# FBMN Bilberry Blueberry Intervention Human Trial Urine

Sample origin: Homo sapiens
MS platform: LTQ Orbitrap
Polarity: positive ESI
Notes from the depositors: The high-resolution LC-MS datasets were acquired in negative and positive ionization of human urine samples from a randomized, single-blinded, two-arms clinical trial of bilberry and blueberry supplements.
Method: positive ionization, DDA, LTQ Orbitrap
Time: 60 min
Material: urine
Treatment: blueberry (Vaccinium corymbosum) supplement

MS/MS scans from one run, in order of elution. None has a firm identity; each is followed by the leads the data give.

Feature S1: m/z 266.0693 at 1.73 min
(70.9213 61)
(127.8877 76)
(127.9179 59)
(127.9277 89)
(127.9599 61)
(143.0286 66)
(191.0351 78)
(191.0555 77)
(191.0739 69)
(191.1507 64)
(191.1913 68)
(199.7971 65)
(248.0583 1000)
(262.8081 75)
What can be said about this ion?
Ion formula probably C9H16NO6S+. A better scan would help confirm this.
Peak formulas, by exact mass: 191.0555 C7H11O6+; 191.0739 C8H15O3S+; 248.0583 C9H14NO5S+

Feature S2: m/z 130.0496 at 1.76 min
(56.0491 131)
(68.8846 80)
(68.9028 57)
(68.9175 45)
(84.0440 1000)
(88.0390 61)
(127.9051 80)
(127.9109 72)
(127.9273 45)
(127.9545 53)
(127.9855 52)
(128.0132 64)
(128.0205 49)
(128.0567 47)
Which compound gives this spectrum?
C5H8NO3+; most likely C5H7NO3 as [M+H]+. No structure assigned.
Peak formulas, by exact mass: 56.0491 C3H6N+; 84.0440 C4H6NO+; 88.0390 C3H6NO2+
Structure candidates for C5H7NO3 [M+H]+, most likely first: Pyroglutamic acid, O=C1CCC(C(=O)O)N1: 0.34; 4-Oxoproline, O=C1CNC(C(=O)O)C1: 0.03; something else: 0.63

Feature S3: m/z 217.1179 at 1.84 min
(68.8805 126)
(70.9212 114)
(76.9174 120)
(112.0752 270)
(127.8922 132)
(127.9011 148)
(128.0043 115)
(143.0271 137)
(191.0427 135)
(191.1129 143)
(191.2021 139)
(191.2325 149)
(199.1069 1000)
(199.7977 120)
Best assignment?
C9H17N2O4+; most likely C9H16N2O4 as [M+H]+. No structure assigned. Much of the strong signal is not assigned to this ion.

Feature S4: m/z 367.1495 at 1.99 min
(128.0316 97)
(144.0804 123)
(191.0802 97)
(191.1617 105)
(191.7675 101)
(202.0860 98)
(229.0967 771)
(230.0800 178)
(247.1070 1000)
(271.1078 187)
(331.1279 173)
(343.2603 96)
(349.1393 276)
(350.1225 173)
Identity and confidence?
Tentatively Tryptophan 2-C-mannoside, NC(Cc1c(C2OC(CO)C(O)C(O)C2O)[nH]c2ccccc12)C(=O)O (C17H22N2O7, [M+H]+).
Peak formulas, by exact mass: 144.0804 C10H10N+; 191.0802 C10H11N2O2+; 202.0860 C12H12NO2+; 229.0967 C13H13N2O2+; 230.0800 C13H12NO3+; 247.1070 C13H15N2O3+; 271.1078 C15H15N2O3+; 331.1279 C17H19N2O5+; 349.1393 C17H21N2O6+; 350.1225 C17H20NO7+
Structure candidates for C17H22N2O7 [M+H]+, most likely first: Tryptophan 2-C-mannoside, NC(Cc1c(C2OC(CO)C(O)C(O)C2O)[nH]c2ccccc12)C(=O)O: 0.52; 1-beta-D-Glucopyranosyl-L-tryptophan, NC(Cc1cn(C2OC(CO)C(O)C(O)C2O)c2ccccc12)C(=O)O: 0.05; O=C(O)C1Cc2c([nH]c3ccccc23)C(C(O)C(O)C(O)C(O)CO)N1: 0.05; something else: 0.38

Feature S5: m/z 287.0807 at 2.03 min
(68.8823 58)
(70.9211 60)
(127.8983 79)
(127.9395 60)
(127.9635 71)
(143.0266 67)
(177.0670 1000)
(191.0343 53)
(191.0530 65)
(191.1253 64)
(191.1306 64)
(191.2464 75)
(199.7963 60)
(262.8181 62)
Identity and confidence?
Ion formula probably C9H21O6P2+.
Peak formulas, by exact mass: 177.0670 C7H14O3P+
Structure candidates for C9H20O6P2 [M+H]+, most likely first: CCC1(COP(C)(=O)OC)COP(C)(=O)OC1: 0.44; something else: 0.56

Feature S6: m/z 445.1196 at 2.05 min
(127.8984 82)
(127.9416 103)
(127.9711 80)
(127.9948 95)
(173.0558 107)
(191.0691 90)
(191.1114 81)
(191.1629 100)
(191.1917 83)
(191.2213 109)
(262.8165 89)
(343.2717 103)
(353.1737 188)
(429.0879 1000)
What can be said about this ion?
Reads as siloxane background ion. A better scan would help confirm this.

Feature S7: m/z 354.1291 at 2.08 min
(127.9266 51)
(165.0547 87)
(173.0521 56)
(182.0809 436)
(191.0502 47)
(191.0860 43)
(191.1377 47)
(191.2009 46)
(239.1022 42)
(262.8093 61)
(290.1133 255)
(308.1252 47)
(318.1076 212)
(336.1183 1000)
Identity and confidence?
Tentatively Asp-Gly-Tyr, NC(CC(=O)O)C(=O)NCC(=O)NC(Cc1ccc(O)cc1)C(=O)O or a related isomer (C15H19N3O7, [M+H]+).
Peak formulas, by exact mass: 165.0547 C9H9O3+; 182.0809 C9H12NO3+; 239.1022 C11H15N2O4+; 290.1133 C14H16N3O4+; 318.1076 C15H16N3O5+; 336.1183 C15H18N3O6+
Structure candidates for C15H19N3O7 [M+H]+, most likely first: Asp-Gly-Tyr, NC(CC(=O)O)C(=O)NCC(=O)NC(Cc1ccc(O)cc1)C(=O)O: 0.57; something else: 0.43

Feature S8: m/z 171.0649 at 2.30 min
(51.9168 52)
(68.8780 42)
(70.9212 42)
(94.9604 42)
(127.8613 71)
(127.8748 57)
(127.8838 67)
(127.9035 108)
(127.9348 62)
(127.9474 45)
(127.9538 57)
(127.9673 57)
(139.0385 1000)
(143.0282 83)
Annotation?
C8H11O4+; most likely C8H10O4 as [M+H]+. No structure assigned.
Peak formulas, by exact mass: 139.0385 C7H7O3+

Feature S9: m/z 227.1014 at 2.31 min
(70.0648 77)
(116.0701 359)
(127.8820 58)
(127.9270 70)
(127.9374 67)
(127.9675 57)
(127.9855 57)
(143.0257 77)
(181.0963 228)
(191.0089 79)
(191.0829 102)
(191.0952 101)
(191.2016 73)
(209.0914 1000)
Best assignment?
C10H15N2O4+; most likely C10H14N2O4 as [M+H]+. No structure assigned. A better scan would help confirm this.
Peak formulas, by exact mass: 70.0648 C4H8N+; 116.0701 C5H10NO2+; 181.0963 C9H13N2O2+; 209.0914 C10H13N2O3+

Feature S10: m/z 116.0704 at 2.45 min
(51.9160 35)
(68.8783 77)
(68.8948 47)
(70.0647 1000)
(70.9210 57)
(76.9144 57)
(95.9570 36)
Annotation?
C5H10NO2+; most likely C5H9NO2 as [M+H]+. No structure assigned. A better scan would help confirm this.
Peak formulas, by exact mass: 70.0647 C4H8N+
Structure candidates for C5H9NO2 [M+H]+, most likely first: Proline, O=C(O)C1CCCN1: 0.39; something else: 0.61

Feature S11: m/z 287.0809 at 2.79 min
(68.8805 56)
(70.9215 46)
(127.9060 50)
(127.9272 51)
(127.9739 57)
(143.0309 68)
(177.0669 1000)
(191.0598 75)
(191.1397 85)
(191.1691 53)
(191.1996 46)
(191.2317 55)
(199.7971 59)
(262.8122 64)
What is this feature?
Ion formula probably C9H21O6P2+. A better scan would help confirm this.
Peak formulas, by exact mass: 177.0669 C7H14O3P+; 191.0598 C4H17O4P2+
Structure candidates for C9H20O6P2 [M+H]+, most likely first: CCC1(COP(C)(=O)OC)COP(C)(=O)OC1: 0.24; something else: 0.76

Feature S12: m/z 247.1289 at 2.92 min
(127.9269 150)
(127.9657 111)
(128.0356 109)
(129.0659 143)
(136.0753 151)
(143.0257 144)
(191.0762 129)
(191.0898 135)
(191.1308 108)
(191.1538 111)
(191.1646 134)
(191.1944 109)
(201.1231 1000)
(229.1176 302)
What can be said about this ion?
C10H19N2O5+; most likely C10H18N2O5 as [M+H]+. No structure assigned.
Peak formulas, by exact mass: 129.0659 C5H9N2O2+; 136.0753 C8H10NO+; 201.1231 C9H17N2O3+; 229.1176 C10H17N2O4+

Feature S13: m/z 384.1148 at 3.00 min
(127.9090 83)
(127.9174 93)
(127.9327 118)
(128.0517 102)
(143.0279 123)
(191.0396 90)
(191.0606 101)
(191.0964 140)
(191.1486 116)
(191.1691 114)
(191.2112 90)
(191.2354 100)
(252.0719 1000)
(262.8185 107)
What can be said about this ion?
Likely S-N6-succinyladenosine, O=C(O)CC(Nc1ncnc2c1ncn2C1OC(CO)C(O)C1O)C(=O)O (C14H17N5O8, [M+H]+).
Peak formulas, by exact mass: 191.0606 C13H7N2+; 252.0719 C9H10N5O4+ (piece *n1cnc2c(NC(CC(=O)O)C(=O)O)ncnc21)
Structure candidates for C14H17N5O8 [M+H]+, most likely first: S-N6-succinyladenosine, O=C(O)CC(Nc1ncnc2c1ncn2C1OC(CO)C(O)C1O)C(=O)O: 0.83; something else: 0.17

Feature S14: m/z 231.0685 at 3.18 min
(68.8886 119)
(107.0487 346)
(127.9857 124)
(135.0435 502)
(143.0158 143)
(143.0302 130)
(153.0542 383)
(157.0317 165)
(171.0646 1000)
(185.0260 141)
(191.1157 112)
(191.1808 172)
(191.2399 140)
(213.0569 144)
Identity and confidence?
Ion formula probably C10H15O4S+.
Peak formulas, by exact mass: 107.0487 C7H7O+; 135.0435 C8H7O2+; 153.0542 C8H9O3+; 157.0317 C7H9O2S+; 171.0646 C8H11O4+; 185.0260 C8H9O3S+; 213.0569 C10H13O3S+

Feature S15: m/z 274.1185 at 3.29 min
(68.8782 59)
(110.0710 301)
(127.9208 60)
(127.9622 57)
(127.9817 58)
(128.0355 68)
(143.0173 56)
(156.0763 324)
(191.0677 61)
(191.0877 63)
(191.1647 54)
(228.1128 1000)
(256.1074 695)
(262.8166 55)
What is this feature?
C14H16N3O3+; most likely C14H15N3O3 as [M+H]+. No structure assigned. A better scan would help confirm this.
Peak formulas, by exact mass: 110.0710 C5H8N3+; 156.0763 C6H10N3O2+; 228.1128 C13H14N3O+; 256.1074 C14H14N3O2+

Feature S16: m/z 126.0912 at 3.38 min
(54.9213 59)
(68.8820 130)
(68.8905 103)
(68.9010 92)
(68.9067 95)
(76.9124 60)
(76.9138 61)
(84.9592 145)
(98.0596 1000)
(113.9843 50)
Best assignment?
The ion is C7H12NO+. A better scan would help confirm this.
Peak formulas, by exact mass: 98.0596 C5H8NO+

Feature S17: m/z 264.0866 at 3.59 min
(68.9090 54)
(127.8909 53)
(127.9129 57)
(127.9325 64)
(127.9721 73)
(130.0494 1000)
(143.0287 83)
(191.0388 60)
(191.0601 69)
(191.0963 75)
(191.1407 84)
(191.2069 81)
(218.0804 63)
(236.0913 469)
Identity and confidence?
Ion formula probably C13H14NO5+. Another ion of the same compound would help confirm this.
Peak formulas, by exact mass: 130.0494 C5H8NO3+; 218.0804 C12H12NO3+; 236.0913 C12H14NO4+

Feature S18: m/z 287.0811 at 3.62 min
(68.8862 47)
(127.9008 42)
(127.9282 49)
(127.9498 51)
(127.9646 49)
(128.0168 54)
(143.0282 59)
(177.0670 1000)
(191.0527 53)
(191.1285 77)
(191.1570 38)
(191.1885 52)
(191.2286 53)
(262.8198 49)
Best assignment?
Ion formula probably C9H21O6P2+. A better scan would help confirm this.
Peak formulas, by exact mass: 177.0670 C7H14O3P+
Structure candidates for C9H20O6P2 [M+H]+, most likely first: CCC1(COP(C)(=O)OC)COP(C)(=O)OC1: 0.21; something else: 0.79

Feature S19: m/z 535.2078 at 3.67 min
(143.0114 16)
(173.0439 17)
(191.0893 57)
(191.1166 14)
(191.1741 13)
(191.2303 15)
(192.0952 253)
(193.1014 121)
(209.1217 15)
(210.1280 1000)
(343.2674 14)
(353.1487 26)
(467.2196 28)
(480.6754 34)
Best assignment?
No annotation.

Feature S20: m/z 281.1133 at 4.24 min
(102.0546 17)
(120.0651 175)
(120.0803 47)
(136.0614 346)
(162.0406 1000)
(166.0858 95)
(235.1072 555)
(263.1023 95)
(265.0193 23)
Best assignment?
Ion formula probably C13H17N2O5+.

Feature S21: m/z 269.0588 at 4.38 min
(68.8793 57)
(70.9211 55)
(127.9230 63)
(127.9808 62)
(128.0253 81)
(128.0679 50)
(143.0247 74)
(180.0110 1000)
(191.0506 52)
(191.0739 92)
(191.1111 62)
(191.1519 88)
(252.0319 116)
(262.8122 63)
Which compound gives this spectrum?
C11H13N2O4S+; most likely C11H12N2O4S as [M+H]+. No structure assigned.
Peak formulas, by exact mass: 180.0110 C8H6NO2S+; 252.0319 C11H10NO4S+

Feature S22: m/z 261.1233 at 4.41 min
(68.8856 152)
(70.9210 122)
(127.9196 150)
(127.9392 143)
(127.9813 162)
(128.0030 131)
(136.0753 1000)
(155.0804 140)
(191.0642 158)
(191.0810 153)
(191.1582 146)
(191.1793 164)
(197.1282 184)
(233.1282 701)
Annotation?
C14H17N2O3+; most likely C14H16N2O3 as [M+H]+. No structure assigned.

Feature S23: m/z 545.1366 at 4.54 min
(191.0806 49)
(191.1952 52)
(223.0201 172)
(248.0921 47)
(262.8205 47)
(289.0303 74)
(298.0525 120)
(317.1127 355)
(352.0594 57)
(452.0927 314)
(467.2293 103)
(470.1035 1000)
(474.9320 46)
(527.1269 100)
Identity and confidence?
C21H29N4O9S2+; most likely C21H28N4O9S2 as [M+H]+. No structure assigned.
Peak formulas, by exact mass: 191.0806 C10H11N2O2+; 248.0921 C13H14NO4+; 352.0594 C14H14N3O6S+; 452.0927 C19H22N3O6S2+; 470.1035 C19H24N3O7S2+; 527.1269 C21H27N4O8S2+
Structure candidates for C21H28N4O9S2 [M+H]+, most likely first: NC(CSSCC(NC(=O)CCC(NC(=O)Cc1ccccc1)C(=O)O)C(=O)NCC(=O)O)C(=O)O (in silico): 0.17; something else: 0.83

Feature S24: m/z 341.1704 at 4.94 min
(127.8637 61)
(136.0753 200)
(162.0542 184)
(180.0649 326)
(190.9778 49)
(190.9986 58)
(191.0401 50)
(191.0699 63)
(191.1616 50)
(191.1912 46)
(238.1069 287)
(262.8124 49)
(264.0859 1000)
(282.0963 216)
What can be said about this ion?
C16H25N2O6+; most likely C16H24N2O6 as [M+H]+. No structure assigned.
Peak formulas, by exact mass: 136.0753 C8H10NO+; 162.0542 C9H8NO2+; 180.0649 C9H10NO3+; 191.0699 C11H11O3+; 238.1069 C12H16NO4+; 264.0859 C13H14NO5+; 282.0963 C13H16NO6+

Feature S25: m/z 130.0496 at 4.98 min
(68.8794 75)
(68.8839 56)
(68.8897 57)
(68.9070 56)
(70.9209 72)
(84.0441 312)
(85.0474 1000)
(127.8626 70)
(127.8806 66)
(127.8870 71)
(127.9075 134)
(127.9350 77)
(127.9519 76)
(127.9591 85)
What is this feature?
C5H8NO3+; most likely C5H7NO3 as [M+H]+. No structure assigned. Much of the strong signal is not assigned to this ion.

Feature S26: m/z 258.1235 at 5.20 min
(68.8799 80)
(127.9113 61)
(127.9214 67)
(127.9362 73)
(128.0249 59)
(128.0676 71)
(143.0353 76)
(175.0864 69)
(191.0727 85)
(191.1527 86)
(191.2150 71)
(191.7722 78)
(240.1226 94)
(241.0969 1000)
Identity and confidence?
C14H16N3O2+; most likely C14H15N3O2 as [M+H]+. No structure assigned.
Peak formulas, by exact mass: 175.0864 C10H11N2O+; 241.0969 C14H13N2O2+

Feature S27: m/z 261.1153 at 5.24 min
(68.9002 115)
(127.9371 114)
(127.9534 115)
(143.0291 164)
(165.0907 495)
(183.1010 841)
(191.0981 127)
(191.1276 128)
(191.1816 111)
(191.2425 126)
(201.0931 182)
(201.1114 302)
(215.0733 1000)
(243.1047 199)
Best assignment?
Ranked ion formulas (unconfirmed): C12H21O4S+ (score 0.82, explains 49%). If right, neutral C12H20O4S, [M+H]+. Assuming C12H21O4S+: peaks explained: 243.1047 C12H19O3S+, 215.0733 C10H15O3S+, 201.1114 C10H17O4+, 201.0931 C10H17O2S+, 191.1276 C9H19O4+, 183.1010 C10H15O3+, 165.0907 C10H13O2+. Losses from the precursor: H2O to 243.1047, C2H6O to 215.0733, C2H4O2 to 201.0931.

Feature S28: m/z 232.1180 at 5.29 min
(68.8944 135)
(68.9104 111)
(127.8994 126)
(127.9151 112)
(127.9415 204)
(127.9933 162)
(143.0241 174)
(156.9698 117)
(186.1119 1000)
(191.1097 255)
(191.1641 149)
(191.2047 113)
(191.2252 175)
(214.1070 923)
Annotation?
C10H18NO5+; most likely C10H17NO5 as [M+H]+. No structure assigned. Much of the strong signal is not assigned to this ion.

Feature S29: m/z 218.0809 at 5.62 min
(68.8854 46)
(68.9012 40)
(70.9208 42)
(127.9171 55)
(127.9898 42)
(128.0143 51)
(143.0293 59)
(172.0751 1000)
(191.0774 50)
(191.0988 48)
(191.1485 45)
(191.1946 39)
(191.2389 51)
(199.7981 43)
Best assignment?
C12H12NO3+; most likely C12H11NO3 as [M+H]+. No structure assigned. A better scan would help confirm this.
Peak formulas, by exact mass: 172.0751 C11H10NO+
